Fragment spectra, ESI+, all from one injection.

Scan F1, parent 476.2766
m/z 120.9642 | 0.099 / 313.2752 | 0.161 / 339.2892 | 0.202 / 415.2130 | 0.084 / 416.2290 | 0.091 / 425.2726 | 0.086 / 433.2325 | 0.832 <C19H39NaO7P+ (C2H5N lost)> / 434.2337 | 0.148 / 473.3452 | 0.077 / 476.2731 | 1.000 <C21H44NNaO7P+ (precursor)>
Assignment: Tentatively the lipid LPE 16:0 (C21H44NO7P, [M+Na]+). (p = 0.58). It comes off at 347 s.

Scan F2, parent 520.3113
m/z 95.0856 | 0.212 <C7H11+> / 147.1158 | 0.278 <C11H15+> / 203.1800 | 1.000 <C15H23+> / 204.1833 | 0.397 / 263.2020 | 0.353 / 323.2233 | 0.534 <C22H29NO+•> / 383.2434 | 0.490 <C21H35O6+> / 441.2877 | 0.360 / 443.2620 | 0.604 <C23H39O8+ (C2H7NO2 lost)> / 444.2683 | 0.340 <C23H40O8+•>
Assignment: The ion is C25H46NO10+. A better scan would help confirm this. (p = 0.94). It comes off at 349 s.

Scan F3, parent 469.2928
m/z 98.9835 | 0.113 <H4O4P+> / 133.0844 | 0.097 / 155.0095 | 1.000 <C3H8O5P+> / 173.0211 | 0.328 <C3H10O6P+> / 229.0462 | 0.532 <C6H14O7P+> / 231.1741 | 0.076 <C16H23O+> / 313.2730 | 0.222 <C19H37O3+> / 395.2563 | 0.192 <C19H40O6P+ (C3H6O2 lost)> / 451.3184 | 0.081 / 469.2948 | 0.429 <C22H46O8P+ (precursor)>
Assignment: Tentatively the lipid LPG O-16:1 (C22H45O8P, [M+H]+). (p = 0.58). It comes off at 349 s.

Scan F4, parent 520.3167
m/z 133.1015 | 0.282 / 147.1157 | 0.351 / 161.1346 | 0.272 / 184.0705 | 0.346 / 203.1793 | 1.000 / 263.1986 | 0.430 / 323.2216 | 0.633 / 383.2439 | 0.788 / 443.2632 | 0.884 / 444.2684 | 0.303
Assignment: Fragments with one fitting formula: 147.1157 C11H15+, 133.1015 C10H13+. No confident formula. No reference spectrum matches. It comes off at 350 s.

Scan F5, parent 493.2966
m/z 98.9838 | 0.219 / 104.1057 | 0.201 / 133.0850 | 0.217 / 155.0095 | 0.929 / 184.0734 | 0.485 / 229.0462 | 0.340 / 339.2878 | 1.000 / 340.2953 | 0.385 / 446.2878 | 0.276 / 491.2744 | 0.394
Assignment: No confident formula. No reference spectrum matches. It comes off at 350 s.

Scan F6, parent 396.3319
m/z 89.0588 | 0.384 <C4H9O2+> / 133.0849 | 0.326 <C6H13O3+> / 151.0948 | 0.047 / 177.1097 | 0.064 / 195.1221 | 0.072 <C8H19O5+> / 239.1482 | 1.000 <C10H23O6+> / 240.1519 | 0.109 / 379.3051 | 0.982 <C20H43O6+ (NH3 lost)> / 380.3078 | 0.170 / 396.3362 | 0.124
Assignment: [M+NH4]+ of C20H42O6; a weak lead is 2-[2-[2-[2-(2-decoxyethoxy)ethoxy]ethoxy]ethoxy]ethanol, CCCCCCCCCCOCCOCCOCCOCCOCCO or something close to it. Likely class: Organooxygen compounds. (p = 0.54). It comes off at 352 s.
Structure candidates for C20H42O6 [M+NH4]+, most likely first: 0.54 2-[2-[2-[2-(2-decoxyethoxy)ethoxy]ethoxy]ethoxy]ethanol, CCCCCCCCCCOCCOCCOCCOCCOCCO | 0.06 CCCCC(C)CCCCOCCOCCOCCOCCOCCO | 0.04 CCCCCC(CCC)COCCOCCOCCOCCOCCO | 0.36 none of these

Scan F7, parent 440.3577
m/z 85.1006 | 0.140 <C6H13+> / 89.0591 | 0.408 <C4H9O2+> / 133.0846 | 0.278 / 177.1114 | 0.208 <C8H17O4+> / 283.1755 | 0.530 <C12H27O7+> / 284.1768 | 0.082 / 423.3309 | 1.000 <C22H47O7+ (NH3 lost)> / 424.3322 | 0.227 / 438.2498 | 0.109 / 440.3603 | 0.332 <C22H50NO7+ (precursor)>
Assignment: Ion C22H50NO7+, likely [M+NH4]+ of C22H46O7; structure open. Likely class: Organooxygen compounds. A better scan would help confirm this. (p = 0.92). It comes off at 352 s.
Structure candidates for C22H46O7 [M+NH4]+, most likely first: 0.37 CCCCCCCCCCOCCOCCOCCOCCOCCOCCO | 0.04 CCCCCCCCC(C)OCCOCCOCCOCCOCCOCCO (in silico) | 0.04 CCCCCC(CCC)COCCOCCOCCOCCOCCOCCO | 0.55 none of these

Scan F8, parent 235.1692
m/z 123.0417 | 0.012 / 131.0863 | 0.009 / 152.9874 | 0.008 / 163.0729 | 0.012 / 177.0932 | 0.009 / 179.1059 | 0.193 <C11H15O2+ (piece *c1cc(C=O)cc(C(C)(C)C)c1O)> / 180.1054 | 0.012 / 192.0952 | 0.008 / 219.1360 | 0.010 / 235.1684 | 1.000 <C15H23O2+ (precursor)>
Assignment: [M+H]+ of C15H22O2, probably 3,5-Ditert-butyl-4-hydroxybenzaldehyde, CC(C)(C)c1cc(C=O)cc(C(C)(C)C)c1O. A better scan would help confirm this. (p = 0.74). It comes off at 353 s.
Structure candidates for C15H22O2 [M+H]+, most likely first: 0.74 3,5-Ditert-butyl-4-hydroxybenzaldehyde, CC(C)(C)c1cc(C=O)cc(C(C)(C)C)c1O | 0.11 3,5-Di-tert-butylsalicylaldehyde, CC(C)(C)c1cc(C=O)c(O)c(C(C)(C)C)c1 | 0.15 none of these

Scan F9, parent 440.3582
m/z 85.1003 | 0.083 <C6H13+> / 89.0589 | 0.212 <C4H9O2+> / 133.0845 | 0.309 / 177.1114 | 0.148 <C8H17O4+> / 203.1779 | 0.059 <C15H23+> / 283.1729 | 0.590 <C12H27O7+> / 284.1772 | 0.052 / 423.3314 | 1.000 <C22H47O7+ (NH3 lost)> / 424.3311 | 0.218 / 440.3587 | 0.329 <C22H50NO7+ (precursor)>
Assignment: [M+NH4]+ of C22H46O7; a weak lead is CCCCCCCCCCOCCOCCOCCOCCOCCOCCO or something close to it. Likely class: Organooxygen compounds. (p = 0.61). It comes off at 353 s.
Structure candidates for C22H46O7 [M+NH4]+, most likely first: 0.61 CCCCCCCCCCOCCOCCOCCOCCOCCOCCO | 0.05 CC(C)CCCCCCCOCCOCCOCCOCCOCCOCCO | 0.03 CCCCCC(CCC)COCCOCCOCCOCCOCCOCCO | 0.31 none of these

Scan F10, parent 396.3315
m/z 89.0592 | 0.405 <C4H9O2+> / 133.0845 | 0.406 / 141.1628 | 0.058 <C10H21+> / 151.0941 | 0.056 / 177.1113 | 0.132 <C8H17O4+> / 239.1474 | 0.686 <C10H23O6+> / 240.1525 | 0.091 / 379.3049 | 1.000 <C20H43O6+ (NH3 lost)> / 380.3075 | 0.223 / 396.3327 | 0.075 <C20H46NO6+ (precursor)>
Assignment: [M+NH4]+ of C20H42O6; a weak lead is 2-[2-[2-[2-(2-decoxyethoxy)ethoxy]ethoxy]ethoxy]ethanol, CCCCCCCCCCOCCOCCOCCOCCOCCO or something close to it. Likely class: Organooxygen compounds. (p = 0.51). It comes off at 353 s.
Structure candidates for C20H42O6 [M+NH4]+, most likely first: 0.35 2-[2-[2-[2-(2-decoxyethoxy)ethoxy]ethoxy]ethoxy]ethanol, CCCCCCCCCCOCCOCCOCCOCCOCCO | 0.11 CC(C)CCCCCCCOCCOCCOCCOCCOCCO | 0.05 CCCCCCC(C)CCOCCOCCOCCOCCOCCO | 0.05 CCCCC(C)CCCCOCCOCCOCCOCCOCCO | 0.05 CCCCCCCC(C)COCCOCCOCCOCCOCCO | 0.39 none of these

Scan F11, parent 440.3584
m/z 89.0593 | 0.241 <C4H9O2+> / 133.0855 | 0.264 <C6H13O3+> / 177.1116 | 0.170 <C8H17O4+> / 283.1738 | 0.449 <C12H27O7+> / 423.3315 | 1.000 <C22H47O7+ (NH3 lost)> / 424.3389 | 0.216 / 425.3410 | 0.049 / 438.2953 | 0.057 / 438.3575 | 0.051 / 440.3576 | 0.335 <C22H50NO7+ (precursor)>
Assignment: [M+NH4]+ of C22H46O7; a weak lead is CCCCCCCCCCOCCOCCOCCOCCOCCOCCO or something close to it. Likely class: Organooxygen compounds. (p = 0.62). It comes off at 353 s.
Structure candidates for C22H46O7 [M+NH4]+, most likely first: 0.62 CCCCCCCCCCOCCOCCOCCOCCOCCOCCO | 0.05 CC(C)CCCCCCCOCCOCCOCCOCCOCCOCCO | 0.03 CCCCCC(CCC)COCCOCCOCCOCCOCCOCCO | 0.30 none of these

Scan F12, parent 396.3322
m/z 85.1007 | 0.079 <C6H13+> / 89.0588 | 0.208 <C4H9O2+> / 133.0849 | 0.280 <C6H13O3+> / 177.1098 | 0.070 / 229.2130 | 0.051 / 239.1482 | 0.484 <C10H23O6+> / 240.1517 | 0.063 / 379.3069 | 1.000 <C20H43O6+ (NH3 lost)> / 380.3091 | 0.150 / 396.3370 | 0.113
Assignment: [M+NH4]+ of C20H42O6; a weak lead is 2-[2-[2-[2-(2-decoxyethoxy)ethoxy]ethoxy]ethoxy]ethanol, CCCCCCCCCCOCCOCCOCCOCCOCCO or something close to it. Likely class: Organooxygen compounds. (p = 0.52). It comes off at 354 s.
Structure candidates for C20H42O6 [M+NH4]+, most likely first: 0.52 2-[2-[2-[2-(2-decoxyethoxy)ethoxy]ethoxy]ethoxy]ethanol, CCCCCCCCCCOCCOCCOCCOCCOCCO | 0.06 CCCCC(C)CCCCOCCOCCOCCOCCOCCO | 0.04 CCCCCC(CCC)COCCOCCOCCOCCOCCO | 0.38 none of these

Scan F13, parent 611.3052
m/z 89.0600 | 0.073 <C4H9O2+> / 133.0839 | 0.057 / 229.1940 | 0.150 <C17H25+> / 431.2435 | 0.096 / 491.2612 | 0.132 / 551.2814 | 0.225 <C27H44NaO10+ (C2H4O2 lost)> / 552.2806 | 0.088 / 573.4230 | 0.059 / 609.3229 | 0.202 / 611.3031 | 1.000 <C29H48NaO12+ (precursor)>
Assignment: Best ion formula, uncertain: C29H48NaO12+. A better scan would help confirm this. (p = 0.86). It comes off at 357 s.

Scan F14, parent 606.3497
m/z 173.1351 | 0.352 / 229.1950 | 0.951 <C17H25+> / 289.2162 | 0.437 <C19H29O2+> / 469.2822 | 0.524 <C28H39NO5+•> / 529.3018 | 1.000 <C27H45O10+ (C2H7NO2 lost)> / 556.3503 | 0.672 / 556.8539 | 0.417 / 603.4077 | 0.975 / 604.4149 | 0.459 / 606.3465 | 0.489 <C29H52NO12+ (precursor)>
Assignment: Best ion formula, uncertain: C29H52NO12+. A better scan would help confirm this. (p = 0.78). It comes off at 357 s.

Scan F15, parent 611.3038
m/z 133.0854 | 0.100 <C6H13O3+> / 177.1128 | 0.057 <C8H17O4+> / 229.1930 | 0.100 / 431.2368 | 0.086 / 491.2613 | 0.108 / 551.2824 | 0.210 <C27H44NaO10+ (C2H4O2 lost)> / 552.2863 | 0.109 <C27H45NaO10+•> / 564.8893 | 0.042 / 609.3235 | 0.128 / 611.3026 | 1.000 <C29H48NaO12+ (precursor)>
Assignment: Best ion formula, uncertain: C29H48NaO12+. A better scan would help confirm this. (p = 0.80). It comes off at 358 s.

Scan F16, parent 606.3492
m/z 89.0587 | 0.227 <C4H9O2+> / 229.1949 | 0.637 <C17H25+> / 349.2346 | 0.278 <C21H33O4+> / 469.2780 | 0.401 <C25H41O8+> / 529.2983 | 1.000 <C27H45O10+ (C2H7NO2 lost)> / 530.3013 | 0.232 / 556.3541 | 0.423 / 556.8561 | 0.385 / 603.4055 | 0.648 / 604.4172 | 0.215
Assignment: Best ion formula, uncertain: C29H52NO12+. A better scan would help confirm this. (p = 0.77). It comes off at 358 s.

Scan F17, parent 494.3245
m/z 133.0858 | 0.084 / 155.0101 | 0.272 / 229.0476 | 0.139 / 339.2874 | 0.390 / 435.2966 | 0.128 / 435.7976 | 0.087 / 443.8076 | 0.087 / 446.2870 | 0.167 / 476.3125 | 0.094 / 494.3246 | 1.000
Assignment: Best ion formula, uncertain: C24H49NO7P+. A better scan would help confirm this. It comes off at 359 s.

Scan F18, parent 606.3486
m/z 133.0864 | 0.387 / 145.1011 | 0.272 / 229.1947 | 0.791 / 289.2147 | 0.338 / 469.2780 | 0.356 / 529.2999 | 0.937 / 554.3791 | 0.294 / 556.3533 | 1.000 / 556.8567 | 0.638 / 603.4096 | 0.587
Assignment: Best ion formula, uncertain: C29H52NO12+. A better scan would help confirm this. It comes off at 359 s.

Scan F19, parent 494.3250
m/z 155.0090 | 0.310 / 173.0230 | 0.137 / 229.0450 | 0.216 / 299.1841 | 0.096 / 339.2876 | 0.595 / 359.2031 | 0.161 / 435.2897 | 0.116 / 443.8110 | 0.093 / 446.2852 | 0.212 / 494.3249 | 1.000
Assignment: Best ion formula, uncertain: C24H49NO7P+. A better scan would help confirm this. It comes off at 360 s.

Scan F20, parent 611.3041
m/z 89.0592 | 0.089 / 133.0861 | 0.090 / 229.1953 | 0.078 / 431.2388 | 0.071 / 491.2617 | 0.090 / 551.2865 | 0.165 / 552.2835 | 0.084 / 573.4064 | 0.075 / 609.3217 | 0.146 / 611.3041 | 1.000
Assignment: Best ion formula, uncertain: C29H48NaO12+. It comes off at 360 s.

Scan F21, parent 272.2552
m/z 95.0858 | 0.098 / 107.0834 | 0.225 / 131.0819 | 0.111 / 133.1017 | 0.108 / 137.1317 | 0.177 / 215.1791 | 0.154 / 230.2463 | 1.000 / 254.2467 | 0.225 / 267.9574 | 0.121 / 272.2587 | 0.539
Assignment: No confident formula. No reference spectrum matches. It comes off at 361 s.

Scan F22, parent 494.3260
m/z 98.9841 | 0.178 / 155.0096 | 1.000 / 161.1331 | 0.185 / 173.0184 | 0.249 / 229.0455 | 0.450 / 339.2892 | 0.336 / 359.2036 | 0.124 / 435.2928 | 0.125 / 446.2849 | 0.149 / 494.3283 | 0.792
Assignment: Fragments with one fitting formula: 161.1331 C12H17+. No confident formula. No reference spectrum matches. It comes off at 361 s.

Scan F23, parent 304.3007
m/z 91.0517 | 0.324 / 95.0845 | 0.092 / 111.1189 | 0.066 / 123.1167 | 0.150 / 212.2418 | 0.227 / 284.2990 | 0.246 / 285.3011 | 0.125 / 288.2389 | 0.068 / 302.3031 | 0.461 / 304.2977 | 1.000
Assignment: Best ion formula, uncertain: C21H38N+. Some main peaks are unassigned, so the spectrum may be mixed. It comes off at 361 s.

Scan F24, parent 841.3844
m/z 185.1328 | 0.060 <C14H17+> / 279.2134 | 0.104 / 502.2948 | 0.094 / 721.3553 | 0.050 / 781.3573 | 0.201 <C37H58NaO16+ (C2H4O2 lost)> / 782.3632 | 0.072 / 837.4329 | 0.073 / 838.4145 | 0.059 / 839.4061 | 0.146 / 841.3839 | 1.000 <C39H62NaO18+ (precursor)>
Assignment: Best ion formula, uncertain: C39H62NaO18+. This ion alone may not settle the call. (p = 0.75). It comes off at 361 s.

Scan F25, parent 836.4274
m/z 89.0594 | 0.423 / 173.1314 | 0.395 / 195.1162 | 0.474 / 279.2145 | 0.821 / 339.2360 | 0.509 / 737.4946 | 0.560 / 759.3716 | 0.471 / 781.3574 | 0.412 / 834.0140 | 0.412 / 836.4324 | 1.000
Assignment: Fragments with one fitting formula: 89.0594 C4H9O2+. No confident formula. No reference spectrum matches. It comes off at 362 s.

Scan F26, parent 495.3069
m/z 98.9816 | 0.278 / 121.1019 | 0.136 <C9H13+> / 155.0096 | 1.000 <C3H8O5P+> / 173.0199 | 0.541 <C3H10O6P+> / 229.0470 | 0.796 <C6H14O7P+> / 247.0593 | 0.198 / 339.2826 | 0.127 / 437.2523 | 0.161 / 493.3182 | 0.200 / 495.3103 | 0.329 <C24H48O8P+ (precursor)>
Assignment: Best ion formula, uncertain: C24H48O8P+. (p = 0.60). It comes off at 362 s.

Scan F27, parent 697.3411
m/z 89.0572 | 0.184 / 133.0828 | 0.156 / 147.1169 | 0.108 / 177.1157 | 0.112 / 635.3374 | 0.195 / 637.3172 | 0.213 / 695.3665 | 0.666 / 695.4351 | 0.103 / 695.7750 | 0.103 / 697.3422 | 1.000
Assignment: Best ion formula, uncertain: C33H54NaO14+. A better scan would help confirm this. It comes off at 363 s.

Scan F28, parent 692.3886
m/z 89.0592 | 0.918 <C4H9O2+> / 133.0856 | 1.000 <C6H13O3+> / 255.2104 | 0.821 <C19H27+> / 315.2330 | 0.443 <C21H31O2+> / 613.3521 | 0.645 / 615.3352 | 0.704 <C31H51O12+ (C2H7NO2 lost)> / 637.3151 | 0.458 / 642.4303 | 0.472 / 644.9076 | 0.619 / 692.3839 | 0.777 <C33H58NO14+ (precursor)>
Assignment: Best ion formula, uncertain: C33H58NO14+. A better scan would help confirm this. (p = 0.76). It comes off at 363 s.

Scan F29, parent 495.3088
m/z 98.9824 | 0.385 / 155.0095 | 1.000 <C3H8O5P+> / 156.0147 | 0.148 / 173.0215 | 0.431 <C3H10O6P+> / 229.0469 | 0.676 <C6H14O7P+> / 247.0578 | 0.119 <C6H16O8P+> / 342.3184 | 0.099 / 360.2134 | 0.105 / 493.3111 | 0.207 / 495.3135 | 0.333
Assignment: Tentatively the lipid LPG O-18:2 (C24H47O8P, [M+H]+). (p = 0.69). It comes off at 363 s.

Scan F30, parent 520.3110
m/z 119.0853 | 0.073 <C9H11+> / 133.1001 | 0.116 <C10H13+> / 147.1161 | 0.114 <C11H15+> / 161.1338 | 0.074 / 184.0736 | 0.095 / 203.1785 | 1.000 <C15H23+> / 204.1832 | 0.197 / 383.2413 | 0.082 <C21H35O6+> / 443.2610 | 0.413 <C23H39O8+ (C2H7NO2 lost)> / 444.2652 | 0.144
Assignment: Best ion formula, uncertain: C25H46NO10+. (p = 0.70). It comes off at 364 s.

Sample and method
Source: Homo sapiens
Mass spectrometer: maXis impact HD
Method: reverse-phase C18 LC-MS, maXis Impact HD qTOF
Extract: 90% ethanol-water
Material: stool (fecal swab)
Data set: American Gut Phase 1 - Metabolomics
